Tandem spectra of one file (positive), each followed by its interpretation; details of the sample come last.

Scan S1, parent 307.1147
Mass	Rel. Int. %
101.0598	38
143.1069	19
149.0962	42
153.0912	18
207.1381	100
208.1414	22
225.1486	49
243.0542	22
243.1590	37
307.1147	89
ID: Likely formula C14H20O6 ([M+Na]+, ion C14H20NaO6+). Another ion of the same compound would help confirm this. Confidence 0.80. Retention 1.8 min.
Peak formulas, by exact mass: m/z 307.1147 C14H20NaO6+ (precursor); m/z 153.0912 C9H13O2+ loss of C5H7NaO4; m/z 149.0962 C10H13O+ loss of C4H7NaO5; m/z 143.1069 C8H15O2+ loss of C6H5NaO4; m/z 101.0598 C5H9O2+

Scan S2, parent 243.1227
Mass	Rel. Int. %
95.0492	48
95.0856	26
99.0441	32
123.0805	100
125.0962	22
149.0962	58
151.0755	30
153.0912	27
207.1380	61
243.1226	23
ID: Likely formula C12H18O5 ([M+H]+, ion C12H19O5+). Confidence 0.87. Retention 1.8 min.
Peak formulas, by exact mass: m/z 243.1226 C12H19O5+ (precursor); m/z 153.0912 C9H13O2+ loss of C3H6O3; m/z 151.0755 C9H11O2+ loss of C3H8O3; m/z 149.0962 C10H13O+ loss of C2H6O4; m/z 125.0962 C8H13O+ loss of C4H6O4; m/z 123.0805 C8H11O+ loss of C4H8O4; m/z 99.0441 C5H7O2+ loss of C7H12O3; m/z 95.0856 C7H11+ loss of C5H8O5; m/z 95.0492 C6H7O+ loss of C6H12O4

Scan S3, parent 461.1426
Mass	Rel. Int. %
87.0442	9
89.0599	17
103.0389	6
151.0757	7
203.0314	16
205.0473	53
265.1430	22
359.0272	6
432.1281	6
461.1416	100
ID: Ion formula probably C21H26NaO10+. This spectrum alone may not be enough to confirm it. Confidence 0.64. Retention 1.8 min.
Peak formulas, by exact mass: m/z 461.1416 C21H26NaO10+ (precursor); m/z 205.0473 C9H10NaO4+; m/z 203.0314 C9H8NaO4+; m/z 151.0757 C9H11O2+; m/z 103.0389 C4H7O3+; m/z 89.0599 C4H9O2+; m/z 87.0442 C4H7O2+

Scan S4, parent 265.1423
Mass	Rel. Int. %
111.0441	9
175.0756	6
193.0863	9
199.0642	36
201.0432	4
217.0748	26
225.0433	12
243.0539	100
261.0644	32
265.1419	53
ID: Ion formula C15H21O4+; adduct and structure open. A better scan would help confirm this. Some main peaks are unassigned, so the spectrum may be mixed. Retention 1.9 min.

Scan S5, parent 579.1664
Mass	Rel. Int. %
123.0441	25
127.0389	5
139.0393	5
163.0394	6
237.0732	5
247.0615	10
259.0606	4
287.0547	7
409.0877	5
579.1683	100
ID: Likely formula C25H32O14 ([M+Na]+, ion C25H32NaO14+). Confidence 0.75. Retention 1.9 min.
Ranked candidates for C25H32O14 [M+Na]+: COc1cc(C(O)C(O)CO)ccc1OC1OC(COC(=O)c2cc(OC)c(O)c(OC)c2)C(O)C(O)C1O (in silico), p=0.11; not listed, p=0.89
Peak formulas, by exact mass: m/z 579.1683 C25H32NaO14+ (precursor); m/z 259.0606 C14H11O5+; m/z 247.0615 C13H11O5+; m/z 237.0732 C10H14NaO5+; m/z 163.0394 C9H7O3+; m/z 139.0393 C7H7O3+; m/z 127.0389 C6H7O3+; m/z 123.0441 C7H7O2+

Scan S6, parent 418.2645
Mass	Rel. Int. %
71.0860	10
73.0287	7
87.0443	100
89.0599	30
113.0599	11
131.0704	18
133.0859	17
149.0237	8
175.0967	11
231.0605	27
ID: Likely formula C17H36O10 ([M+NH4]+, ion C17H40NO10+). Confidence 0.74. Retention 1.9 min.
Ranked candidates for C17H36O10 [M+NH4]+: COC(O)COCCOCCOCCOCCOCCOCCOCCO, p=0.16; not listed, p=0.84
Peak formulas, by exact mass: m/z 175.0967 C8H15O4+; m/z 149.0237 C8H5O3+; m/z 133.0859 C6H13O3+; m/z 131.0704 C6H11O3+; m/z 113.0599 C6H9O2+; m/z 89.0599 C4H9O2+; m/z 87.0443 C4H7O2+; m/z 73.0287 C3H5O2+; m/z 71.0860 C5H11+

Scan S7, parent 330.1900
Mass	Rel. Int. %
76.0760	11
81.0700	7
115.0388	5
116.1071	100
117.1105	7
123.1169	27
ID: Ion formula probably C16H28NO6+. Confidence 0.56. Retention 1.9 min.
Peak formulas, by exact mass: m/z 123.1169 C9H15+; m/z 116.1071 C6H14NO+; m/z 115.0388 C5H7O3+; m/z 81.0700 C6H9+; m/z 76.0760 C3H10NO+

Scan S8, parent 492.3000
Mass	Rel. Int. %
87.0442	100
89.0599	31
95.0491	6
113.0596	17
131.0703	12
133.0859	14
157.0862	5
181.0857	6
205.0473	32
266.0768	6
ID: [M+NH4]+ of C20H42O12; a weak lead is OCCOCCOCCOCCOCCOOCCOCCOCCOCCOCCO or something close to it. Confidence 0.52. Retention 1.9 min.
Ranked candidates for C20H42O12 [M+NH4]+: OCCOCCOCCOCCOCCOOCCOCCOCCOCCOCCO, p=0.19; not listed, p=0.81
Peak formulas, by exact mass: m/z 181.0857 C10H13O3+; m/z 157.0862 C8H13O3+; m/z 133.0859 C6H13O3+; m/z 131.0703 C6H11O3+; m/z 113.0596 C6H9O2+; m/z 95.0491 C6H7O+; m/z 89.0599 C4H9O2+; m/z 87.0442 C4H7O2+

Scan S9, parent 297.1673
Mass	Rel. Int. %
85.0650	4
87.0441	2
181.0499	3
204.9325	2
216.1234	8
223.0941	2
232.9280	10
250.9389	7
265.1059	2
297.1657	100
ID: Ion formula probably C14H26NaO5+. Retention 1.9 min.

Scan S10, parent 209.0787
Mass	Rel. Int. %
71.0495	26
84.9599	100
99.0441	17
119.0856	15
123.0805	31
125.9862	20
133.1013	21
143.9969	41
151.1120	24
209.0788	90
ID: Ion formula probably C9H14NaO4+. Retention 1.9 min.

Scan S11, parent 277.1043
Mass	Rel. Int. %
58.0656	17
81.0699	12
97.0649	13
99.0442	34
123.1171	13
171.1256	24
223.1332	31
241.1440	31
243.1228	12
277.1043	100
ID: Likely formula C13H18O5 ([M+Na]+, ion C13H18NaO5+). Another ion of the same compound would help confirm this. Confidence 0.84. Retention 1.9 min.
Peak formulas, by exact mass: m/z 277.1043 C13H18NaO5+ (precursor); m/z 123.1171 C9H15+ loss of C4H3NaO5; m/z 99.0442 C5H7O2+ loss of C8H11NaO3; m/z 97.0649 C6H9O+ loss of C7H9NaO4; m/z 81.0699 C6H9+ loss of C7H9NaO5

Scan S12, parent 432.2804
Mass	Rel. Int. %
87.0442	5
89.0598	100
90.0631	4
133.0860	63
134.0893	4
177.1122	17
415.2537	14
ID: Likely Nonaethylene glycol, OCCOCCOCCOCCOCCOCCOCCOCCOCCO (C18H38O10, [M+NH4]+). Class: Organooxygen compounds. Confidence 0.88. Retention 1.9 min.
Ranked candidates for C18H38O10 [M+NH4]+: Nonaethylene glycol, OCCOCCOCCOCCOCCOCCOCCOCCOCCO, p=0.88; not listed, p=0.12
Peak formulas, by exact mass: m/z 415.2537 C18H39O10+ loss of NH3; m/z 177.1122 C8H17O4+ from *CCOCCOCCOCCO; m/z 133.0860 C6H13O3+ from *CCOCCOCCO; m/z 89.0598 C4H9O2+ from *CCOCCO; m/z 87.0442 C4H7O2+

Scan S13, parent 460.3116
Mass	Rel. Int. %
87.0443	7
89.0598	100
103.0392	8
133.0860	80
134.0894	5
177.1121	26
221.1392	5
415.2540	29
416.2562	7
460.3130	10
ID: [M+NH4]+ of C20H42O10; best candidate, uncertain: PEG-10EO, CCOCCOCCOCCOCCOCCOCCOCCOCCOCCO. Confidence 0.55. Retention 1.9 min.
Ranked candidates for C20H42O10 [M+NH4]+: PEG-10EO, CCOCCOCCOCCOCCOCCOCCOCCOCCOCCO, p=0.55; not listed, p=0.45
Peak formulas, by exact mass: m/z 460.3130 C20H46NO10+ (precursor); m/z 415.2540 C18H39O10+ loss of C2H7N; m/z 221.1392 C10H21O5+; m/z 177.1121 C8H17O4+; m/z 133.0860 C6H13O3+; m/z 103.0392 C4H7O3+; m/z 89.0598 C4H9O2+; m/z 87.0443 C4H7O2+

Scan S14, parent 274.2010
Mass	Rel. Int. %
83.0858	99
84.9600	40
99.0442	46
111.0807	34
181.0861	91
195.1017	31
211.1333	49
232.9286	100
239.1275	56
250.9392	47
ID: Ion formula probably C14H28NO4+. Some main peaks are unassigned, so the spectrum may be mixed. Retention 1.9 min.

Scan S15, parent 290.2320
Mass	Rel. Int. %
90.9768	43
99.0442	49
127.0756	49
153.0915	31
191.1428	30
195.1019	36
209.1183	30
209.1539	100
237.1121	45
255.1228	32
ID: Ion formula probably C15H32NO4+. Confidence 0.74. Retention 1.9 min.
Peak formulas, by exact mass: m/z 209.1539 C13H21O2+ loss of C2H11NO2; m/z 191.1428 C13H19O+ loss of C2H13NO3; m/z 153.0915 C9H13O2+ loss of C6H19NO2; m/z 127.0756 C7H11O2+ loss of C8H21NO2; m/z 99.0442 C5H7O2+ loss of C10H25NO2

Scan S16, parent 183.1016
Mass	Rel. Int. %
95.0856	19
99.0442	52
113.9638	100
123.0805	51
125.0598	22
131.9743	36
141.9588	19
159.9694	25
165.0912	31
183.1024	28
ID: Likely formula C10H14O3 ([M+H]+, ion C10H15O3+). Confidence 0.83. Retention 1.9 min.
Peak formulas, by exact mass: m/z 183.1024 C10H15O3+ (precursor); m/z 165.0912 C10H13O2+ loss of H2O; m/z 125.0598 C7H9O2+ loss of C3H6O; m/z 123.0805 C8H11O+ loss of C2H4O2; m/z 99.0442 C5H7O2+ loss of C5H8O; m/z 95.0856 C7H11+ loss of C3H4O3

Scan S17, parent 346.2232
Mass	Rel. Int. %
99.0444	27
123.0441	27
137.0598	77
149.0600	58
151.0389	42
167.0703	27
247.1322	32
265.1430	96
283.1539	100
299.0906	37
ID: Likely formula C17H28O6 ([M+NH4]+, ion C17H32NO6+). Confidence 0.79. Retention 1.9 min.
Peak formulas, by exact mass: m/z 283.1539 C15H23O5+ loss of C2H9NO; m/z 265.1430 C15H21O4+ loss of C2H11NO2; m/z 247.1322 C15H19O3+ loss of C2H13NO3; m/z 167.0703 C9H11O3+ loss of C8H21NO3; m/z 151.0389 C8H7O3+ loss of C9H25NO3; m/z 149.0600 C9H9O2+ loss of C8H23NO4; m/z 137.0598 C8H9O2+; m/z 123.0441 C7H7O2+; m/z 99.0444 C5H7O2+

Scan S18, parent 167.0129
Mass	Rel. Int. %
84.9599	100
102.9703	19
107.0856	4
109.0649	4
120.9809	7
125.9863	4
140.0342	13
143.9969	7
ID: Reads as inorganic or metal-containing ion. Confidence 0.80. Retention 1.9 min.

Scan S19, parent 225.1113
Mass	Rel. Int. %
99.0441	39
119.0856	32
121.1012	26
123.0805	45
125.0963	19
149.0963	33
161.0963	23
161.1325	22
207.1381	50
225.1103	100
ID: Ion formula C12H17O4+; adduct and structure open. Another ion of the same compound would help confirm this. Confidence 0.96. Retention 2.0 min.
Peak formulas, by exact mass: m/z 225.1103 C12H17O4+ (precursor); m/z 161.0963 C11H13O+ loss of CH2O2 + H2O; m/z 149.0963 C10H13O+ loss of C2H4O3; m/z 125.0963 C8H13O+ loss of C4H4O3; m/z 123.0805 C8H11O+ loss of C4H6O3; m/z 121.1012 C9H13+ loss of C3H4O4; m/z 119.0856 C9H11+ loss of C3H6O4; m/z 99.0441 C5H7O2+ loss of C7H10O2

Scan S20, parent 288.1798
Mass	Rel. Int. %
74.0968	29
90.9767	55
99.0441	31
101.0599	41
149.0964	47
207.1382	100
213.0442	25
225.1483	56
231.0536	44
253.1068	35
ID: Ion formula C14H26NO5+; adduct and structure open. A better scan would help confirm this. Confidence 0.94. Retention 2.0 min.
Peak formulas, by exact mass: m/z 225.1483 C13H21O3+ loss of CH5NO2; m/z 207.1382 C13H19O2+ loss of CH7NO3; m/z 149.0964 C10H13O+ loss of C4H13NO4; m/z 101.0599 C5H9O2+ loss of C9H17NO3; m/z 99.0441 C5H7O2+ loss of C9H19NO3

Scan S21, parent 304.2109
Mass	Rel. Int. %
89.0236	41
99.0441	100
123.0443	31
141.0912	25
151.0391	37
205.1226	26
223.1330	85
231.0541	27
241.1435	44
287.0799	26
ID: Small ions: 89.0236 C3H5O3+. Ranked ion formulas (unconfirmed): C15H30NO5+, score 0.19. Retention 2.0 min.

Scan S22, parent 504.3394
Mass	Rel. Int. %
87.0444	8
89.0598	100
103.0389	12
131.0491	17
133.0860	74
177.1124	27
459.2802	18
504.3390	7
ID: [M+NH4]+ of C22H46O11; best candidate, uncertain: CCOCCOCCOCCOCCOCCOCCOCCOCCOCCOCCO. Class: Organooxygen compounds. Confidence 0.62. Retention 2.0 min.
Ranked candidates for C22H46O11 [M+NH4]+: CCOCCOCCOCCOCCOCCOCCOCCOCCOCCOCCO, p=0.62; OCCOCCOCCOCCOCCCCOCCOCCOCCOCCOCCO, p=0.03; not listed, p=0.35
Peak formulas, by exact mass: m/z 504.3390 C22H50NO11+ (precursor); m/z 459.2802 C20H43O11+ loss of C2H7N; m/z 177.1124 C8H17O4+; m/z 133.0860 C6H13O3+; m/z 131.0491 C9H7O+; m/z 103.0389 C4H7O3+; m/z 89.0598 C4H9O2+; m/z 87.0444 C4H7O2+

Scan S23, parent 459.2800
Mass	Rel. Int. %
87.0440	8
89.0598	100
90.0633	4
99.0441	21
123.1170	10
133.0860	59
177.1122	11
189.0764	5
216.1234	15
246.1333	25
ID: Likely decaethylene glycol, OCCOCCOCCOCCOCCOCCOCCOCCOCCOCCO (C20H42O11, [M+H]+). Class: Organooxygen compounds. Confidence 0.76. Retention 2.0 min.
Ranked candidates for C20H42O11 [M+H]+: decaethylene glycol, OCCOCCOCCOCCOCCOCCOCCOCCOCCOCCO, p=0.76; not listed, p=0.24
Peak formulas, by exact mass: m/z 189.0764 C8H13O5+; m/z 177.1122 C8H17O4+ from *CCOCCOCCOCCO; m/z 133.0860 C6H13O3+ from *CCOCCOCCO; m/z 123.1170 C9H15+; m/z 99.0441 C5H7O2+; m/z 89.0598 C4H9O2+ from *CCOCCO; m/z 87.0440 C4H7O2+

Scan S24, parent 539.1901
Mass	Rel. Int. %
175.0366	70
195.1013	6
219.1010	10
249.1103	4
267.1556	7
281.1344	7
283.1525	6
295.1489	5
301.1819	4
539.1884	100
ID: Likely formula C27H32O10 ([M+Na]+, ion C27H32NaO10+). Another ion of the same compound would help confirm this. Confidence 0.72. Retention 2.0 min.
Peak formulas, by exact mass: m/z 539.1884 C27H32NaO10+ (precursor); m/z 301.1819 C19H25O3+; m/z 295.1489 C23H19+; m/z 267.1556 C13H24NaO4+; m/z 249.1103 C12H18NaO4+; m/z 219.1010 C13H15O3+; m/z 195.1013 C11H15O3+; m/z 175.0366 C8H8NaO3+

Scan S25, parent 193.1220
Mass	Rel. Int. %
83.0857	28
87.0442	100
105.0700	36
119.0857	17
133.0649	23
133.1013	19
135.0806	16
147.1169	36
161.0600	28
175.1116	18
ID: Likely formula C12H16O2 ([M+H]+, ion C12H17O2+). Confidence 0.73. Retention 2.0 min.
Ranked candidates for C12H16O2 [M+H]+: Senkyunolide A, CCCCC1OC(=O)C2=C1CCC=C2, p=0.07; CCC1(C)C2OC(=O)C3C=CCCC321, p=0.04; not listed, p=0.89
Peak formulas, by exact mass: m/z 175.1116 C12H15O+ loss of H2O; m/z 147.1169 C11H15+ loss of CH2O2; m/z 135.0806 C9H11O+ loss of C3H6O; m/z 133.1013 C10H13+ loss of C2H4O2; m/z 133.0649 C9H9O+ loss of C3H8O; m/z 119.0857 C9H11+ loss of C3H6O2; m/z 105.0700 C8H9+ loss of C4H8O2; m/z 87.0442 C4H7O2+ loss of C8H10; m/z 83.0857 C6H11+ loss of C6H6O2

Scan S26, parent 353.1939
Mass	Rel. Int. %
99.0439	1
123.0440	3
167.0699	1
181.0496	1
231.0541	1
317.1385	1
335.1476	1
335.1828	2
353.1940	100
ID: Ion formula probably C17H30NaO6+. Confidence 0.83. Retention 2.0 min.
Peak formulas, by exact mass: m/z 353.1940 C17H30NaO6+ (precursor); m/z 335.1828 C17H28NaO5+ loss of H2O; m/z 181.0496 C9H9O4+ loss of C8H21NaO2; m/z 167.0699 C9H11O3+ loss of C8H19NaO3; m/z 123.0440 C7H7O2+; m/z 99.0439 C5H7O2+

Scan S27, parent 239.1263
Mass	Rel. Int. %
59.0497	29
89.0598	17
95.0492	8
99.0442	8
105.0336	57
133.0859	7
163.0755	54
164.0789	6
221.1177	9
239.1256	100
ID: Ranked ion formulas (unconfirmed): C13H19O4+, score 0.72. The first would be C13H18O4 as [M+H]+. If C13H19O4+: fragment formulas: 221.1177 C13H17O3+, 163.0755 C10H11O2+, 133.0859 C6H13O3+, 105.0336 C7H5O+, 99.0442 C5H7O2+, 95.0492 C6H7O+, 89.0598 C4H9O2+, 59.0497 C3H7O+. Retention 2.0 min.

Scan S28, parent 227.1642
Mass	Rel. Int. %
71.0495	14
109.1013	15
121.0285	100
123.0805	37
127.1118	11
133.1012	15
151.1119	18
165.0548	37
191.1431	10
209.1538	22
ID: Likely formula C13H22O3 ([M+H]+, ion C13H23O3+). Retention 2.0 min.

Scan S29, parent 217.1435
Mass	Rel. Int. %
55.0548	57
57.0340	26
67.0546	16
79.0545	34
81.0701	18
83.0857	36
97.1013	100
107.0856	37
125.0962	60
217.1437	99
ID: A weak lead: MG 8:0;O, C11H22O5, [M+H-H2O]+. Confidence 0.78. Retention 2.0 min.
Peak formulas, by exact mass: m/z 217.1437 C11H21O4+ (precursor); m/z 125.0962 C8H13O+ loss of C3H8O3; m/z 107.0856 C8H11+ loss of C3H10O4; m/z 97.1013 C7H13+ loss of C4H8O4; m/z 83.0857 C6H11+ loss of C5H10O4; m/z 81.0701 C6H9+ loss of C5H12O4; m/z 79.0545 C6H7+ loss of C5H14O4; m/z 67.0546 C5H7+ loss of C6H14O4; m/z 57.0340 C3H5O+ loss of C8H16O3; m/z 55.0548 C4H7+ loss of C7H14O4

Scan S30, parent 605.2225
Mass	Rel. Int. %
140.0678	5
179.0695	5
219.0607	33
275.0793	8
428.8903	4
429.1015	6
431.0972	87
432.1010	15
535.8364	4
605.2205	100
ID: Likely formula C28H38O13 ([M+Na]+, ion C28H38NaO13+). Confidence 0.71. Retention 2.0 min.
Ranked candidates for C28H38O13 [M+Na]+: Lyoniresinol 9'-glucoside, COc1cc(C2c3c(cc(OC)c(O)c3OC)CC(CO)C2COC2OC(CO)C(O)C(O)C2O)cc(OC)c1O, p=0.26; not listed, p=0.74
Peak formulas, by exact mass: m/z 605.2205 C28H38NaO13+ (precursor); m/z 431.0972 C19H20NaO10+ loss of C9H18O3; m/z 179.0695 C10H11O3+

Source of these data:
Organism or sample type: Homo sapiens
Instrument: Q Exactive
Material: arm skin swab
Time: day 5
Method: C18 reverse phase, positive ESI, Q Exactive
Extract: ethanol-water (9:1)
Keywords: SEED, untargeted metabolomics, fecal
Accession: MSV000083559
